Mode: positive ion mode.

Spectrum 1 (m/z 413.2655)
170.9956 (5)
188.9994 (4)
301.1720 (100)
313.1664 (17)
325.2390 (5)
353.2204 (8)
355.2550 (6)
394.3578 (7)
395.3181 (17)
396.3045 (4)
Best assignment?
The ion is C24H38NaO4+. A better scan would help confirm this. Retention time: 1723 s.

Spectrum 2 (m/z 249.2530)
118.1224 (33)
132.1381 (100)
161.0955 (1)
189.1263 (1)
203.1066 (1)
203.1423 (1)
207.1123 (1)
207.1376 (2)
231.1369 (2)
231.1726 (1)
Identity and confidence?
Low-mass fragments fit 132.1381 C7H18NO+, 118.1224 C6H16NO+. Retention time: 1705 s.

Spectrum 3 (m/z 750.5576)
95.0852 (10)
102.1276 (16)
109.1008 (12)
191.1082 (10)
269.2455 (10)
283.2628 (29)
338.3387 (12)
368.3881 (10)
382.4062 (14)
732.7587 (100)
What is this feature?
Low-mass fragments fit 109.1008 C8H13+, 102.1276 C6H16N+, 95.0852 C7H11+. Retention time: 1700 s.

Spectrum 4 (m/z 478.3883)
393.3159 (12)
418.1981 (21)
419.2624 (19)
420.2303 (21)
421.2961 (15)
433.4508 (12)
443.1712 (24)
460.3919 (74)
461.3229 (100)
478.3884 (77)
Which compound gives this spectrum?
The ion is C29H52NO4+. A better scan would help confirm this. Much of the strong signal is not assigned to this ion. Retention time: 1711 s.

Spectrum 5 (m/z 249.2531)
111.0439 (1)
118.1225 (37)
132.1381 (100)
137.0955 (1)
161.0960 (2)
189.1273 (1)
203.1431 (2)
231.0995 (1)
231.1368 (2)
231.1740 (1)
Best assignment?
Low-mass fragments fit 132.1381 C7H18NO+, 118.1225 C6H16NO+. Retention time: 1713 s.

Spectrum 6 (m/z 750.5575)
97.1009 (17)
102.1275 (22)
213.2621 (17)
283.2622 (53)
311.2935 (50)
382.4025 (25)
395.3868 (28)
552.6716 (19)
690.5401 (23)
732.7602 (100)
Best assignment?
Low-mass fragments fit 102.1275 C6H16N+, 97.1009 C7H13+. Retention time: 1731 s.

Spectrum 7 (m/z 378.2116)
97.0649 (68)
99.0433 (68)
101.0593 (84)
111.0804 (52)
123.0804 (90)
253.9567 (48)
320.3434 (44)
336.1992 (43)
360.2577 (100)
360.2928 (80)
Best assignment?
Ion formula probably C17H32NO8+. This spectrum alone may not be enough to confirm it. Retention time: 1720 s.
Fragment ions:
- 97.0649: C6H9O+
- 99.0433: C5H7O2+
- 101.0593: C5H9O2+
- 111.0804: C7H11O+
- 123.0804: C8H11O+
Possible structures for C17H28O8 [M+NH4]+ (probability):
- C(OCC(COCC1CO1)(COCC1CO1)COCC1CO1)C1CO1, p=15%
- other, p=85%

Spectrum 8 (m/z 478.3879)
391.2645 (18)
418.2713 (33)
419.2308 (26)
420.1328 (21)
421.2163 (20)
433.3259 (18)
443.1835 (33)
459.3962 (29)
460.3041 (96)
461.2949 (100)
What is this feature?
Ion formula probably C29H52NO4+. A better scan would help confirm this. Much of the strong signal is not assigned to this ion. Retention time: 1725 s.

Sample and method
Mass spectrometer: LTQ Velos ETD
Run type: blank
Method: LC-MS/MS lipidomics positive mode
Title: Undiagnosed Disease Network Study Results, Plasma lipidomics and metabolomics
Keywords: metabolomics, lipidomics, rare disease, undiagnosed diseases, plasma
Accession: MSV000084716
